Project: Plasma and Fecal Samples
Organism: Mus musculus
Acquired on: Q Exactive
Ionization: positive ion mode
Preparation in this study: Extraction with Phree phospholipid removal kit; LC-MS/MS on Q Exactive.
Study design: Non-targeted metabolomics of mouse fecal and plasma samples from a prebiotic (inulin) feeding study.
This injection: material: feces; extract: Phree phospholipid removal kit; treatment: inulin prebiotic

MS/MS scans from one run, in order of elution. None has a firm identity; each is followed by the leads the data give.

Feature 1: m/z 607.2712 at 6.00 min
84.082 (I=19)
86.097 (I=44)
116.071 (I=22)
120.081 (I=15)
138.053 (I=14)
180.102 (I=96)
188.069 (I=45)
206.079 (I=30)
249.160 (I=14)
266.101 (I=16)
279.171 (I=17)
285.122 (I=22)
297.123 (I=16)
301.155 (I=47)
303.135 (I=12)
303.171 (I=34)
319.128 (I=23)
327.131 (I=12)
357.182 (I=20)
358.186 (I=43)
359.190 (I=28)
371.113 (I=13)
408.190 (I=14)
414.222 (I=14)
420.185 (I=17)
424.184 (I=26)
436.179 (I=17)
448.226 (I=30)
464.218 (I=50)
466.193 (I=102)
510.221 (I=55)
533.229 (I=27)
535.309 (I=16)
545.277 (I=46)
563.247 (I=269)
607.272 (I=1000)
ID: Best ion formula, uncertain: C30H40N4NaO8+. Another ion of the same compound would help confirm this. Estimated probability 0.66.
Fragment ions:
  m/z 84.082 C5H10N+
  m/z 86.097 C5H12N+
  m/z 116.071 C5H10NO2+
  m/z 120.081 C8H10N+
  m/z 138.053 C5H9NNaO2+
  m/z 180.102 C10H14NO2+
  m/z 188.069 C9H11NNaO2+
  m/z 206.079 C9H13NNaO3+
  m/z 249.160 C14H21N2O2+
  m/z 266.101 C11H17NNaO5+
  m/z 279.171 C15H23N2O3+
  m/z 297.123 C17H17N2O3+
  m/z 303.171 C17H23N2O3+
  m/z 359.190 C13H28N4NaO6+
  m/z 408.190 C21H27N3NaO4+
  m/z 424.184 C21H27N3NaO5+
  m/z 510.221 C25H33N3NaO7+
  m/z 545.277 C29H38N4NaO5+
  m/z 563.247 C28H36N4NaO7+
  m/z 607.272 C30H40N4NaO8+ (precursor)

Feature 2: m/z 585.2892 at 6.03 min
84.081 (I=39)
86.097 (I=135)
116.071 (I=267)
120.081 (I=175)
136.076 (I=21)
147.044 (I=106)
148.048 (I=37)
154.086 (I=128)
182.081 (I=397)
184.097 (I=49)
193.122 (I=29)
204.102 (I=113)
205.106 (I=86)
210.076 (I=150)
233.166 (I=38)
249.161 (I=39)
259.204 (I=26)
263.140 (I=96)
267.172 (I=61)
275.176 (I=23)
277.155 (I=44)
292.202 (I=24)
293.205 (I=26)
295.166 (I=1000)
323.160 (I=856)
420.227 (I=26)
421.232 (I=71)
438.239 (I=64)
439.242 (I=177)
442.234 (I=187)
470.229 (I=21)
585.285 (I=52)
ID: Ion C30H41N4O8+, likely [M+H]+ of C30H40N4O8; structure open. Estimated probability 0.74.
Fragment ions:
  m/z 86.097 C5H12N+
  m/z 116.071 C5H10NO2+
  m/z 120.081 C8H10N+
  m/z 147.044 C9H7O2+
  m/z 154.086 C8H12NO2+
  m/z 182.081 C9H12NO3+
  m/z 184.097 C9H14NO3+
  m/z 204.102 C12H14NO2+
  m/z 210.076 C10H12NO4+
  m/z 263.140 C14H19N2O3+
  m/z 267.172 C14H23N2O3+
  m/z 277.155 C15H21N2O3+
  m/z 295.166 C15H23N2O4+
  m/z 323.160 C16H23N2O5+
  m/z 438.239 C25H32N3O4+
  m/z 442.234 C24H32N3O5+

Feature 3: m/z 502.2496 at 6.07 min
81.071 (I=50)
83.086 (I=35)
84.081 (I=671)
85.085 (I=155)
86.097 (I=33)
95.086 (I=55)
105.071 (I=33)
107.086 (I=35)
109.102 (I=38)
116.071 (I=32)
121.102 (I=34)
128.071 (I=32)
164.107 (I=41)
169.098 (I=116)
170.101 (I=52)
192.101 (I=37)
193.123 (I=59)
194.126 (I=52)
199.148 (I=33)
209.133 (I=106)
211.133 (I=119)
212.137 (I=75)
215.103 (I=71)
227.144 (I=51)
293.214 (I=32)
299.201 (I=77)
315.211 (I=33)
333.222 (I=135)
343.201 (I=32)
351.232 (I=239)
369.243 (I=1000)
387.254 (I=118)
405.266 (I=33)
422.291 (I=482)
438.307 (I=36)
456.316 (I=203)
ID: Best ion formula, uncertain: C24H40NO8S+. A better scan would help confirm this.

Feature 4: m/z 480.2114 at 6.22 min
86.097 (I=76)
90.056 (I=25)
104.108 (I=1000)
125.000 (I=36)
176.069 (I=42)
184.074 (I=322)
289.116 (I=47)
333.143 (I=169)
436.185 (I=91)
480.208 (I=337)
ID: Fragments with one fitting formula: 104.108 C5H14NO+, 86.097 C5H12N+. Ranked ion formulas (unconfirmed): C24H31N3NaO6+ (score 0.11, explains 100%). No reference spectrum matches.

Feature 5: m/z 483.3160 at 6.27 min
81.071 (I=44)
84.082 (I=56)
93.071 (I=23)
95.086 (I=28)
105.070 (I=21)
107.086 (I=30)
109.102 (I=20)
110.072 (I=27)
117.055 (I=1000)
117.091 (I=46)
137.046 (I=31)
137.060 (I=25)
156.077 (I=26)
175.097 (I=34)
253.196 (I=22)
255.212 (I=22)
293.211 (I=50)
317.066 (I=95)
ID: Fragments with one fitting formula: 117.055 C5H9O3+, 84.082 C5H10N+. Formula: undetermined. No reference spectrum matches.

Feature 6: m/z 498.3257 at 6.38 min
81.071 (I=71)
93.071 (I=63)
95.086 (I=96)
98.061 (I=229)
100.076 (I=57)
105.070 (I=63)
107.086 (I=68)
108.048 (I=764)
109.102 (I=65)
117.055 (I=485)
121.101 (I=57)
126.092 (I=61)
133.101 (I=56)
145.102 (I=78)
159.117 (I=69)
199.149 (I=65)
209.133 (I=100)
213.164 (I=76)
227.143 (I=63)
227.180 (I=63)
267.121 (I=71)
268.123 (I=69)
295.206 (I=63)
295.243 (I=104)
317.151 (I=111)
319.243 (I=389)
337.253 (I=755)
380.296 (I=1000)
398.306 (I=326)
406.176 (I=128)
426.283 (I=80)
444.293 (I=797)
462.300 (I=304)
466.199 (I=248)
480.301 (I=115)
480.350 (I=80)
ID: [M+H]+ of C27H47NO5S; best candidate, uncertain: CC(CCC(=O)NCCS(C)=O)C1CCC2C3C(O)CC4CC(O)CCC4(C)C3CC(O)C12C. Likely class: Steroids and steroid derivatives. Estimated probability 0.56.
Ranked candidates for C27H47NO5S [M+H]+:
  0.56 CC(CCC(=O)NCCS(C)=O)C1CCC2C3C(O)CC4CC(O)CCC4(C)C3CC(O)C12C
  0.44 none of these
Fragment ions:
  m/z 81.071 C6H9+
  m/z 93.071 C7H9+
  m/z 95.086 C7H11+
  m/z 98.061 C5H8NO+
  m/z 100.076 C5H10NO+
  m/z 105.070 C8H9+
  m/z 107.086 C8H11+
  m/z 108.048 C3H10NOS+
  m/z 109.102 C8H13+
  m/z 117.055 C5H9O3+
  m/z 121.101 C9H13+
  m/z 126.092 C7H12NO+
  m/z 133.101 C10H13+
  m/z 145.102 C11H13+
  m/z 159.117 C12H15+
  m/z 199.149 C15H19+
  m/z 209.133 C16H17+
  m/z 213.164 C16H21+
  m/z 227.143 C16H19O+
  m/z 227.180 C17H23+
  m/z 267.121 C18H19S+
  m/z 268.123 C10H22NO5S+
  m/z 319.243 C24H31+
  m/z 337.253 C24H33O+
  m/z 380.296 C26H38NO+
  m/z 398.306 C26H40NO2+
  m/z 426.283 C27H40NOS+
  m/z 444.293 C27H42NO2S+

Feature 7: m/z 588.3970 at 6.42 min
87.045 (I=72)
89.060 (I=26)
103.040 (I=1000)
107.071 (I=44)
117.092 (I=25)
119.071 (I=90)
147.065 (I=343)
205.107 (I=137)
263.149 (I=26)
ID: Best ion formula, uncertain: C27H58NO12+. Estimated probability 0.50.
Fragment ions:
  m/z 87.045 C4H7O2+
  m/z 103.040 C4H7O3+
  m/z 107.071 C4H11O3+
  m/z 119.071 C5H11O3+
  m/z 147.065 C6H11O4+
  m/z 205.107 C9H17O5+

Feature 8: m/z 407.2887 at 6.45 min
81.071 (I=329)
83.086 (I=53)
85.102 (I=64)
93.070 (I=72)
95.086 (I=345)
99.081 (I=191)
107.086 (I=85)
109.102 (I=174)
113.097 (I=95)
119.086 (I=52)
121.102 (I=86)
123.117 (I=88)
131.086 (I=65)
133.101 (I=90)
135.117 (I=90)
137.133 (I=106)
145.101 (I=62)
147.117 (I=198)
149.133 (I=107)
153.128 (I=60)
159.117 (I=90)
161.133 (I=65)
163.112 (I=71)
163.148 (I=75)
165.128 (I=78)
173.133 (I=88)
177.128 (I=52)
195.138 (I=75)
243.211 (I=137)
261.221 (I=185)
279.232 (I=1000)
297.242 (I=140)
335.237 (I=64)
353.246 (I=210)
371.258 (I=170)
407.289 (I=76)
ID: Fragments with one fitting formula: 173.133 C13H17+, 163.148 C12H19+, 161.133 C12H17+, 159.117 C12H15+, 149.133 C11H17+, 147.117 C11H15+, 145.101 C11H13+, 137.133 C10H17+, 135.117 C10H15+, 133.101 C10H13+, 131.086 C10H11+, 123.117 C9H15+, 121.102 C9H13+, 119.086 C9H11+, 113.097 C7H13O+, 109.102 C8H13+, 107.086 C8H11+, 99.081 C6H11O+, 95.086 C7H11+, 93.070 C7H9+, 85.102 C6H13+, 83.086 C6H11+, 81.071 C6H9+. Formula: undetermined. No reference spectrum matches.

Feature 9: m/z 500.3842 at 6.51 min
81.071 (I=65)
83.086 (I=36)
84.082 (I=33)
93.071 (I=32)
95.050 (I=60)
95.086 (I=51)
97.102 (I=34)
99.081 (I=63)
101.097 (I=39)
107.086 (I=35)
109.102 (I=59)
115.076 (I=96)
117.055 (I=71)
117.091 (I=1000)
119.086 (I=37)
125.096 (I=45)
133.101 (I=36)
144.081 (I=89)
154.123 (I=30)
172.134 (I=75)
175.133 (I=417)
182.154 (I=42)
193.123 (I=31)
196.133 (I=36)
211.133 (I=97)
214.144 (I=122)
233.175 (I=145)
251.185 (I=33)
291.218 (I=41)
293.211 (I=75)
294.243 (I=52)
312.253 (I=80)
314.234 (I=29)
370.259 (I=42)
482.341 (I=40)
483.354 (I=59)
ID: Ranked ion formulas (unconfirmed): C30H50N3O3+ (score 0.62, explains 93%). Under C30H50N3O3+: assigned ions: 312.253 C18H34NO3+, 294.243 C18H32NO2+, 214.144 C11H20NO3+, 211.133 C12H19O3+, 182.154 C11H20NO+, 175.133 C9H19O3+, 172.134 C9H18NO2+, 144.081 C10H10N+, 125.096 C8H13O+, 117.091 C6H13O2+, 117.055 C5H9O3+, 115.076 C6H11O2+, 109.102 C8H13+, 99.081 C6H11O+, 95.086 C7H11+, 95.050 C6H7O+, 81.071 C6H9+. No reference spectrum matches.

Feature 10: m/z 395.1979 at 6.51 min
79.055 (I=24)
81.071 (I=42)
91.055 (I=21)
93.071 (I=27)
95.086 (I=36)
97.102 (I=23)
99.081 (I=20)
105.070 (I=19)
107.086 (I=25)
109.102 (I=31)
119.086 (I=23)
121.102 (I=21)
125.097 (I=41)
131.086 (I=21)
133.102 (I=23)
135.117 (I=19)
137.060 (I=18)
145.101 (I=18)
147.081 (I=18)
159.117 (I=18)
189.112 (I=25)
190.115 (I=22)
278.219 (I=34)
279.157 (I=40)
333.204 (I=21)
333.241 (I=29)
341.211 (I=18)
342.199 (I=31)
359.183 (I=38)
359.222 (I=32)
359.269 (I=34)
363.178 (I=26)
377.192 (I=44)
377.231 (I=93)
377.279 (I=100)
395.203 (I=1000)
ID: Losses from the precursor: HCl to 359.222. Fragments with one fitting formula: 159.117 C12H15+, 145.101 C11H13+, 135.117 C10H15+, 133.102 C10H13+, 131.086 C10H11+, 125.097 C8H13O+, 121.102 C9H13+, 119.086 C9H11+, 109.102 C8H13+, 107.086 C8H11+, 105.070 C8H9+, 99.081 C6H11O+, 97.102 C7H13+, 95.086 C7H11+, 93.071 C7H9+, 91.055 C7H7+, 81.071 C6H9+, 79.055 C6H7+. Formula: undetermined. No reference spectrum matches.

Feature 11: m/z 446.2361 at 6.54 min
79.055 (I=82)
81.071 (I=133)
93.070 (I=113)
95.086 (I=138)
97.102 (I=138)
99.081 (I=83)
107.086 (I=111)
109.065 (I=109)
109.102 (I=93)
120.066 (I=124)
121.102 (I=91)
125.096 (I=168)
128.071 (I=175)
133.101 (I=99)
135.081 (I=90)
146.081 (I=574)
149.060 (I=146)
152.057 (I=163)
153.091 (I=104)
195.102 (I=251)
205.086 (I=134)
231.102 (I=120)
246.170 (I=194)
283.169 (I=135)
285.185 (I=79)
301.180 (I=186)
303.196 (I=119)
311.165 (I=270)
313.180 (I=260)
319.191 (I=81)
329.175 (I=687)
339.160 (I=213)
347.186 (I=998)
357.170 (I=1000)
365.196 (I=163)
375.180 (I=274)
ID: Fragments with one fitting formula: 146.081 C6H12NO3+, 135.081 C9H11O+, 133.101 C10H13+, 128.071 C6H10NO2+, 125.096 C8H13O+, 121.102 C9H13+, 120.066 C4H10NO3+, 109.102 C8H13+, 109.065 C7H9O+, 107.086 C8H11+, 99.081 C6H11O+, 97.102 C7H13+, 95.086 C7H11+, 93.070 C7H9+, 81.071 C6H9+, 79.055 C6H7+. Formula: undetermined. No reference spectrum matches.

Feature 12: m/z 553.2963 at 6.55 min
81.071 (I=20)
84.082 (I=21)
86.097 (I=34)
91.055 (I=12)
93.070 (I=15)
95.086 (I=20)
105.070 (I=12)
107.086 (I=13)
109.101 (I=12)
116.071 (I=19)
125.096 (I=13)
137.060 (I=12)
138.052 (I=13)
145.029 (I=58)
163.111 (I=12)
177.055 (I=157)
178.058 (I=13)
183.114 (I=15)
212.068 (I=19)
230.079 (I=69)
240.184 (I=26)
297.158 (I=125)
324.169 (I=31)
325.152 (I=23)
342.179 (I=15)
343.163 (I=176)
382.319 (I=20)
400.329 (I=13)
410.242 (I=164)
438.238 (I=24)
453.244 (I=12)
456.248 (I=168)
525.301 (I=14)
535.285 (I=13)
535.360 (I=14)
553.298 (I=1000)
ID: Fragments with one fitting formula: 116.071 C5H10NO2+, 109.101 C8H13+, 107.086 C8H11+, 105.070 C8H9+, 95.086 C7H11+, 93.070 C7H9+, 91.055 C7H7+, 86.097 C5H12N+, 84.082 C5H10N+, 81.071 C6H9+. Formula: undetermined. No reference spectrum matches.

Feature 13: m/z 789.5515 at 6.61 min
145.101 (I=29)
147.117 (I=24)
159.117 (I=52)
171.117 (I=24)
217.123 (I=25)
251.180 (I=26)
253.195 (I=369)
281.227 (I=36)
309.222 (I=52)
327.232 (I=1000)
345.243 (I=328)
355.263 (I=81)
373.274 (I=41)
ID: Best ion formula, uncertain: C46H77O10+. A better scan would help confirm this. Estimated probability 0.60.
Ranked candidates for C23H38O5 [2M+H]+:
  0.30 Norcholic acid, CC(CC(=O)O)C1CCC2C3C(O)CC4CC(O)CCC4(C)C3CC(O)C12C
  0.09 Noravicholic acid, CC(CC(=O)O)C1C(O)CC2C3C(O)CC4CC(O)CCC4(C)C3CCC21C
  0.61 none of these
Fragment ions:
  m/z 159.117 C12H15+
  m/z 253.195 C19H25+
  m/z 309.222 C22H29O+
  m/z 327.232 C22H31O2+
  m/z 345.243 C22H33O3+
  m/z 355.263 C24H35O2+
  m/z 373.274 C24H37O3+

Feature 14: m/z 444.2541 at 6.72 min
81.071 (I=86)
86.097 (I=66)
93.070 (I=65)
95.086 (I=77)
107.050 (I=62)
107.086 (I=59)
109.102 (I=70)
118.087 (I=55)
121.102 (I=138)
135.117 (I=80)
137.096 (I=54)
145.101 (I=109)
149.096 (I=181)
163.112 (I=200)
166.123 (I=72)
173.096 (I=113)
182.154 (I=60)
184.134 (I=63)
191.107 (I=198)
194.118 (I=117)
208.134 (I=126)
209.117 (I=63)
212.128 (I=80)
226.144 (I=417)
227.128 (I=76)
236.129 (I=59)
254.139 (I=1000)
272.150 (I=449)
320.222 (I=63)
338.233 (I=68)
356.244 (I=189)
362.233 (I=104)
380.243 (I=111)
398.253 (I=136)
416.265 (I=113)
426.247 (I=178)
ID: Fragments with one fitting formula: 145.101 C11H13+, 135.117 C10H15+, 121.102 C9H13+, 118.087 C5H12NO2+, 109.102 C8H13+, 107.086 C8H11+, 107.050 C7H7O+, 95.086 C7H11+, 93.070 C7H9+, 86.097 C5H12N+, 81.071 C6H9+. Ranked ion formulas (unconfirmed): C21H38N3O5S+ (score 0.23, explains 87%). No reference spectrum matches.

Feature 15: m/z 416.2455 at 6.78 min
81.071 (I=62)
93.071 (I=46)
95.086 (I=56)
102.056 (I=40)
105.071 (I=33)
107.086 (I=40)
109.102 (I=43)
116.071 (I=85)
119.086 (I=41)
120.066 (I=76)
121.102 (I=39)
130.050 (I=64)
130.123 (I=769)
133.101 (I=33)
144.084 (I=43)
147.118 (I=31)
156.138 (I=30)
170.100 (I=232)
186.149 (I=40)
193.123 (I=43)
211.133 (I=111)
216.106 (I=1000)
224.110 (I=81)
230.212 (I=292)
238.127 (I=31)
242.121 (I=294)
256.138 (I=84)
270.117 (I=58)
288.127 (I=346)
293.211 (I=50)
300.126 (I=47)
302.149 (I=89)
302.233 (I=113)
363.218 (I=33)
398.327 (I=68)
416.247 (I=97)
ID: Fragments with one fitting formula: 130.123 C7H16NO+, 130.050 C5H8NO3+, 120.066 C4H10NO3+, 116.071 C5H10NO2+, 95.086 C7H11+, 81.071 C6H9+. Ranked ion formulas (unconfirmed): C21H38NO5S+ (score 0.32, explains 93%). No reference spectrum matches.

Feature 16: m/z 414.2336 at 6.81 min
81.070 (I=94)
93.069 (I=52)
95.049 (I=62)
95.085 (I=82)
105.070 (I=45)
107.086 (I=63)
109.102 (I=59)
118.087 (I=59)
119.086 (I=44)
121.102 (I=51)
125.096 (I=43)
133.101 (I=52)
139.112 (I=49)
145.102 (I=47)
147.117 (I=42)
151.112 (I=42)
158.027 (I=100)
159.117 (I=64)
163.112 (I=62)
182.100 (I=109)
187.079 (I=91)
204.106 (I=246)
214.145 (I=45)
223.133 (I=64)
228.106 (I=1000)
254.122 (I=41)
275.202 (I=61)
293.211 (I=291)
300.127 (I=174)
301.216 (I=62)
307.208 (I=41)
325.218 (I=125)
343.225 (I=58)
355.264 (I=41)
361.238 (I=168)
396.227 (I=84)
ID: Fragments with one fitting formula: 159.117 C12H15+, 133.101 C10H13+, 121.102 C9H13+, 118.087 C5H12NO2+, 109.102 C8H13+, 107.086 C8H11+, 95.085 C7H11+, 93.069 C7H9+, 81.070 C6H9+. Ranked ion formulas (unconfirmed): C21H36NO5S+ (score 0.25, explains 85%). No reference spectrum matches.
